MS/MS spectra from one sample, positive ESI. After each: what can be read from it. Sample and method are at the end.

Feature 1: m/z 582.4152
**Tall [over 50%]** 582.4155 [precursor]
**Short [up to 15%]** 536.4088 [C35H54NO3+ (CH2O2 lost)], 537.4148, 524.3365 [C32H46NO5+ (C4H10 lost)], 518.4030, 130.0861 [C6H12NO2+], 538.4182, 568.3660, 525.3380, 564.4066 [C36H54NO4+ (H2O lost)], 437.3029, 313.2527 [C22H33O+], 519.4026, 169.0866 [C9H13O3+], 558.3810, 345.2423 [C22H33O3+], 245.1877, 565.4118, 484.3413 [C30H46NO4+ (C6H10O lost)], 228.1235 [C11H18NO4+], 566.4121, 271.2071 [C19H27O+]
Annotation: Best ion formula, uncertain: C36H56NO5+. (p = 0.62). It comes off at 382 s.

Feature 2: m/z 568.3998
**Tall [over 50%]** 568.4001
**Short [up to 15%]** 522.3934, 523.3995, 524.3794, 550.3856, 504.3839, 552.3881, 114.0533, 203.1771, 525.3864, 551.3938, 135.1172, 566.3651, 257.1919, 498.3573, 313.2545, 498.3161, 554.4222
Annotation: Neutral losses: CH2O2 to 522.3934, CH2O2 + H2O to 504.3839. By mass alone: 135.1172 C10H15+. No formula scored well. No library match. It comes off at 375 s.

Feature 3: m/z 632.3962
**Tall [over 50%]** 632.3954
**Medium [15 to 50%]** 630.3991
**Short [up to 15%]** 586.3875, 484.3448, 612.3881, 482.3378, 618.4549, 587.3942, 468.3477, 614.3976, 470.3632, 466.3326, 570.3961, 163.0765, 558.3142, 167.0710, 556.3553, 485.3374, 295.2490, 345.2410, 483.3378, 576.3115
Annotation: By mass alone: 167.0710 C9H11O3+. No formula scored well. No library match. It comes off at 380 s.

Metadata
Organism listed for the study: Acinonyx jubatus
Mass spectrometer: maXis
Study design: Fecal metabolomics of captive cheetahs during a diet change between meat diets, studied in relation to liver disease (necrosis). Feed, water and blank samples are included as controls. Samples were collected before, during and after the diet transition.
Method: C18 positive ESI maXis
Dataset: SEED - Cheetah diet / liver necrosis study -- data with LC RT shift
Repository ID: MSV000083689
